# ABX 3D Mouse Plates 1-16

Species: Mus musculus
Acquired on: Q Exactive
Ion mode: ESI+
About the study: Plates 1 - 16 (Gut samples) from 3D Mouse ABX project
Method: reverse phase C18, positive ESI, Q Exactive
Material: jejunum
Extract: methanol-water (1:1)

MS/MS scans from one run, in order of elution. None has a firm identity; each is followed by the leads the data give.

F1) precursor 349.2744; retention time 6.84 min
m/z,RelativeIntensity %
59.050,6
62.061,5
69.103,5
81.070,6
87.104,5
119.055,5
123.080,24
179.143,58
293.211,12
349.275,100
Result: Ion C22H37O3+, likely [M+H]+ of C22H36O3; structure open.
Structure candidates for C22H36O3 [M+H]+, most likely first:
12,15-Epoxy-13,14-dimethyleicosa-10,12,14-trienoic acid, CCCCCc1oc(C=CCCCCCCCCC(=O)O)c(C)c1C, p=38%
other, p=62%
Assigned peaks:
59.050 C3H7O+
81.070 C6H9+
123.080 C8H11O+
179.143 C12H19O+ (C10H18O2 lost)
293.211 C18H29O3+ (C4H8 lost)
349.275 C22H37O3+ (precursor)

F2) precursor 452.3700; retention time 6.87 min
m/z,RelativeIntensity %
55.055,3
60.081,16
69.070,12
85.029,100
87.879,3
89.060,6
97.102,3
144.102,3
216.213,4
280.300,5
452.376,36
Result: Tentative composition C25H51NNaO4+. This ion alone may not settle the call.
Assigned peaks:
60.081 C3H10N+
69.070 C5H9+
85.029 C4H5O2+
280.300 C19H38N+ (C6H13NaO4 lost)
452.376 C25H51NNaO4+ (precursor)

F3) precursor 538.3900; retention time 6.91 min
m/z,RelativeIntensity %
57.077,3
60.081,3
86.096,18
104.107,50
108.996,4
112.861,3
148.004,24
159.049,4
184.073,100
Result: Tentatively the lipid LPC 19:0 (C27H56NO7P, [M+H]+).
Assigned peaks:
86.096 C5H12N+
104.107 C5H14NO+
184.073 C5H15NO4P+

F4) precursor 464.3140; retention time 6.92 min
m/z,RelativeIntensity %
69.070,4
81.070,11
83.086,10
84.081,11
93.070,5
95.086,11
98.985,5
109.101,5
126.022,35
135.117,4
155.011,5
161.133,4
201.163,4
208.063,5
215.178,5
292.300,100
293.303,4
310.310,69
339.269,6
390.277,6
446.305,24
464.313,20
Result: Likely the lipid LPE O-18:2 (C23H46NO6P, [M+H]+).
Assigned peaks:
81.070 C6H9+
83.086 C6H11+
84.081 C5H10N+
93.070 C7H9+
95.086 C7H11+
98.985 H4O4P+
109.101 C8H13+
135.117 C10H15+
155.011 C3H8O5P+
161.133 C12H17+
292.300 C20H38N+ (C3H9O6P lost)
310.310 C20H40NO+ (C3H7O5P lost)
390.277 C20H41NO4P+ (C3H6O2 lost)
446.305 C23H45NO5P+ (H2O lost)
464.313 C23H47NO6P+ (precursor)

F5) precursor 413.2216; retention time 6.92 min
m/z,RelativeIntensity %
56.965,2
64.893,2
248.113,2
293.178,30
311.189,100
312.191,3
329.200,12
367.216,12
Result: Neutral losses: CH2O2 to 367.216. Ranked ion formulas (unconfirmed): C19H33N4O4S+ (81% of fragment height).

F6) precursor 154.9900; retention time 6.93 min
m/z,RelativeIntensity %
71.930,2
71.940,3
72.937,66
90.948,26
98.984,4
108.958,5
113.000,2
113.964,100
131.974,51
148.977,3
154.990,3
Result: Reads as inorganic or metal-containing ion.

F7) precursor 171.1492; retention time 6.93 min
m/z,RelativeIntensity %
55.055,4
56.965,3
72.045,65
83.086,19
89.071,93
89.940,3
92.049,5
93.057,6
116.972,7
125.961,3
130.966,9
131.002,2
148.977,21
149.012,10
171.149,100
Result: Tentatively 3-Cyclohexyl-1,1-dimethylurea, CN(C)C(=O)NC1CCCCC1 (C9H18N2O, [M+H]+).
Structure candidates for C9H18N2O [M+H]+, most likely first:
3-Cyclohexyl-1,1-dimethylurea, CN(C)C(=O)NC1CCCCC1, p=58%
other, p=42%
Assigned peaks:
72.045 C3H6NO+ (C6H13N lost)
83.086 C6H11+ (C3H8N2O lost)
89.071 C3H9N2O+ (C6H10 lost)
92.049 C6H6N+ (C3H13NO lost)
171.149 C9H19N2O+ (precursor)

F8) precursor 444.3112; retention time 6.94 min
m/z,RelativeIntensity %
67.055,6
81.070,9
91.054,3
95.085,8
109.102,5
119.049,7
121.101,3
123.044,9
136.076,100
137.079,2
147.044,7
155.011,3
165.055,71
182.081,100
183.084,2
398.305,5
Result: Tentatively the lipid FA 18:2 amide of tyrosine (C27H41NO4, [M+H]+).
Assigned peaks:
67.055 C5H7+
81.070 C6H9+
95.085 C7H11+
109.102 C8H13+
119.049 C8H7O+
123.044 C7H7O2+
136.076 C8H10NO+
147.044 C9H7O2+
165.055 C9H9O3+
182.081 C9H12NO3+
398.305 C26H40NO2+ (CH2O2 lost)

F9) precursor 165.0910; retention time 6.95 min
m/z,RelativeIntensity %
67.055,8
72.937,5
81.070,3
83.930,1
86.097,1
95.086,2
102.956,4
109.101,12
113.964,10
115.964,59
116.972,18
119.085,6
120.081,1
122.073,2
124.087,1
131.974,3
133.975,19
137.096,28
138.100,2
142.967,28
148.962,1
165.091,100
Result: Ion C10H13O2+, likely [M+H]+ of C10H12O2; structure open.

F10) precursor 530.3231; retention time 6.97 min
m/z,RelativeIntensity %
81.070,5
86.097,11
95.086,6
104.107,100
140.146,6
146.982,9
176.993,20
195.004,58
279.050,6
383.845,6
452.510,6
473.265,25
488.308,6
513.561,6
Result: Likely the lipid LPC 17:1 (C25H50NO7P, [M+Na]+).
Assigned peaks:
81.070 C6H9+
86.097 C5H12N+
95.086 C7H11+
104.107 C5H14NO+
146.982 C2H5NaO4P+
176.993 C3H7NaO5P+
195.004 C3H9NaO6P+
473.265 C22H43NaO7P+ (C3H7N lost)

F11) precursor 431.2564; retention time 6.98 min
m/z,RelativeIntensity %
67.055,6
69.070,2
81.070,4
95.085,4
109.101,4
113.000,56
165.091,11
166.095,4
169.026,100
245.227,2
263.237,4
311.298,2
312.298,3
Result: Ranked ion formulas (unconfirmed): C22H40O6P+ (79% of fragment height). Top candidate: [M+H]+ of C22H39O6P. Assuming C22H40O6P+: main product ions: 169.026 C4H10O5P+, 165.091 C10H13O2+, 113.000 CH6O4P+, 95.085 C7H11+, 67.055 C5H7+.

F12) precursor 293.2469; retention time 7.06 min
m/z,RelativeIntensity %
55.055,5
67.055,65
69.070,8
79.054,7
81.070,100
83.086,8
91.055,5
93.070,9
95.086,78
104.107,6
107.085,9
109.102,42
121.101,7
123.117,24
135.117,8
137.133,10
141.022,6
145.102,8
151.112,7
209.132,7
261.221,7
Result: Tentatively the lipid FA 18:3 methyl ester (C19H32O2, [M+H]+).
Assigned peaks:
55.055 C4H7+
67.055 C5H7+
69.070 C5H9+
79.054 C6H7+
81.070 C6H9+
83.086 C6H11+
91.055 C7H7+
93.070 C7H9+
95.086 C7H11+ (C12H22O2 lost)
107.085 C8H11+ (C11H22O2 lost)
109.102 C8H13+ (C11H20O2 lost)
121.101 C9H13+ (C10H20O2 lost)
123.117 C9H15+ (C10H18O2 lost)
135.117 C10H15+ (C9H18O2 lost)
137.133 C10H17+ (C9H16O2 lost)
145.102 C11H13+ (C8H20O2 lost)
151.112 C10H15O+ (C9H18O lost)
261.221 C18H29O+ (CH4O lost)

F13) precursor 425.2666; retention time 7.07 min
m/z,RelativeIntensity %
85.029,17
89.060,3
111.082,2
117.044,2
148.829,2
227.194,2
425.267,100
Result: Tentative composition C20H42O7P+. This scan alone may not settle the call.
Structure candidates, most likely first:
CCCCCCCCCCCCOCCOCCOCCOCCOP(=O)(O)O as [M+H-H2O]+, p=15%
2-(2-phosphonooxyethoxy)ethyl hexadecanoate, CCCCCCCCCCCCCCCC(=O)OCCOCCOP(=O)(O)O as [M+H]+, p=3%
other, p=82%
Assigned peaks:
85.029 C4H5O2+
89.060 C4H9O2+
425.267 C20H42O7P+ (precursor)

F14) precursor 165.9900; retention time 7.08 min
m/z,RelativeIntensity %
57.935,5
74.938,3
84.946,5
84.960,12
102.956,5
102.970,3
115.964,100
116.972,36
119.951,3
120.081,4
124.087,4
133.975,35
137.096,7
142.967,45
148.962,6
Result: Reads as inorganic or metal-containing ion.

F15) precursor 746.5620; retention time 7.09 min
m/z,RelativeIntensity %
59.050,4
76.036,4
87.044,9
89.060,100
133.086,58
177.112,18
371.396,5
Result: Ion C37H80NO13+, likely [M+NH4]+ of C37H76O13; structure open.
Structure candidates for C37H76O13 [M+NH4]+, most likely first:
CCCCCCCCCCCCCOCCOCCOCCOCCOCCOCCOCCOCCOCCOCCOCCOCCO, p=46%
CC(C)CCCCCCCCCCOCCOCCOCCOCCOCCOCCOCCOCCOCCOCCOCCOCCO, p=4%
other, p=50%
Assigned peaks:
59.050 C3H7O+
87.044 C4H7O2+
89.060 C4H9O2+
133.086 C6H13O3+
177.112 C8H17O4+

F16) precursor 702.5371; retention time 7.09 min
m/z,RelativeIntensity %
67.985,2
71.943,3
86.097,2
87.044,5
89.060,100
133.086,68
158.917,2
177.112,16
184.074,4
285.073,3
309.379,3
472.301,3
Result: Ion C35H76NO12+, likely [M+NH4]+ of C35H72O12; structure open.
Structure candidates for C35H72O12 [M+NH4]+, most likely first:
CCCCCCCCCCCCCOCCOCCOCCOCCOCCOCCOCCOCCOCCOCCOCCO, p=46%
CC(C)CCCCCCCCCCOCCOCCOCCOCCOCCOCCOCCOCCOCCOCCOCCO, p=4%
other, p=50%
Assigned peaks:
87.044 C4H7O2+
89.060 C4H9O2+
133.086 C6H13O3+
177.112 C8H17O4+

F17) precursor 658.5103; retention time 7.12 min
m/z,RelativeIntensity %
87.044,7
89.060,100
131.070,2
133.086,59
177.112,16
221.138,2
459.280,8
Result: Ion C33H72NO11+, likely [M+NH4]+ of C33H68O11; structure open.
Structure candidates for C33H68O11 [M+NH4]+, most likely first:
C13-Alcohol-10-ethoxylate, CCCCCCCCCCCCCOCCOCCOCCOCCOCCOCCOCCOCCOCCOCCO, p=23%
CCCCCCCCCCCC(C)OCCOCCOCCOCCOCCOCCOCCOCCOCCOCCO, p=20%
CC(C)CCCCCCCCCCOCCOCCOCCOCCOCCOCCOCCOCCOCCOCCO, p=5%
other, p=52%
Assigned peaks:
87.044 C4H7O2+
89.060 C4H9O2+
133.086 C6H13O3+
177.112 C8H17O4+
459.280 C20H43O11+ (C13H29N lost)

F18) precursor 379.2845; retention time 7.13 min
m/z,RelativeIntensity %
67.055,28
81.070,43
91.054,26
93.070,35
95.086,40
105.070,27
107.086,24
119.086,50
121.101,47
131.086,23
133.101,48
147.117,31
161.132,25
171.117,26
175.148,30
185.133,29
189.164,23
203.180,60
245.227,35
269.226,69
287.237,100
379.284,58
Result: Ion C23H39O4+, likely [M+H]+ of C23H38O4; structure open.
Assigned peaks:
67.055 C5H7+
81.070 C6H9+
91.054 C7H7+
93.070 C7H9+
95.086 C7H11+
105.070 C8H9+
107.086 C8H11+
119.086 C9H11+
121.101 C9H13+
131.086 C10H11+
133.101 C10H13+
147.117 C11H15+
161.132 C12H17+
171.117 C13H15+
175.148 C13H19+
185.133 C14H17+ (C9H22O4 lost)
189.164 C14H21+ (C9H18O4 lost)
203.180 C15H23+ (C8H16O4 lost)
245.227 C18H29+ (C5H10O4 lost)
269.226 C20H29+ (C3H10O4 lost)
287.237 C20H31O+ (C3H8O3 lost)
379.284 C23H39O4+ (precursor)

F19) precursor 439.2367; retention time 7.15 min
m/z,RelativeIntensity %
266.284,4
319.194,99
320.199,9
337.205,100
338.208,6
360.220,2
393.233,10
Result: Neutral losses: CH2O2 to 393.233. Ranked ion formulas (unconfirmed): C20H41O6P2+ (82% of fragment height); C21H35N4O4S+ (79% of fragment height).

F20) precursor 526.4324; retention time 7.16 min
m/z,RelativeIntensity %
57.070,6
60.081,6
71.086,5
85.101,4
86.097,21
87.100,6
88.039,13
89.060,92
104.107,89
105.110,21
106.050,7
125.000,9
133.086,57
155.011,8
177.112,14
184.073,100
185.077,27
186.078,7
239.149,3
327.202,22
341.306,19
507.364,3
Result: Low-mass fragments fit 133.086 C6H13O3+, 106.050 C3H8NO3+, 104.107 C5H14NO+, 89.060 C4H9O2+, 88.039 C3H6NO2+, 86.097 C5H12N+, 60.081 C3H10N+, 57.070 C4H9+. Often a marker: 133.086 (polyethylene glycol unit), 104.107 (choline), 89.060 (polyethylene glycol unit); isomers are possible.

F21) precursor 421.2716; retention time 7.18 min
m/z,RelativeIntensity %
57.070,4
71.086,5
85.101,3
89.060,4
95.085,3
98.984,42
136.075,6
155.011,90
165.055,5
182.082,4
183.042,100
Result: Tentative composition C21H42O6P+. This ion alone may not settle the call.
Assigned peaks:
71.086 C5H11+
98.984 H4O4P+
155.011 C3H8O5P+
165.055 C9H9O3+
183.042 C5H12O5P+

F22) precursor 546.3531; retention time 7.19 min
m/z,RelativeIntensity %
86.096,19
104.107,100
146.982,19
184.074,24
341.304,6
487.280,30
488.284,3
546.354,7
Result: Ion C26H54NNaO7P+, likely [M+Na]+ of C26H54NO7P; structure open.
Assigned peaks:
86.096 C5H12N+
104.107 C5H14NO+
146.982 C2H5NaO4P+
341.304 C21H41O3+
487.280 C23H45NaO7P+ (C3H9N lost)
546.354 C26H54NNaO7P+ (precursor)
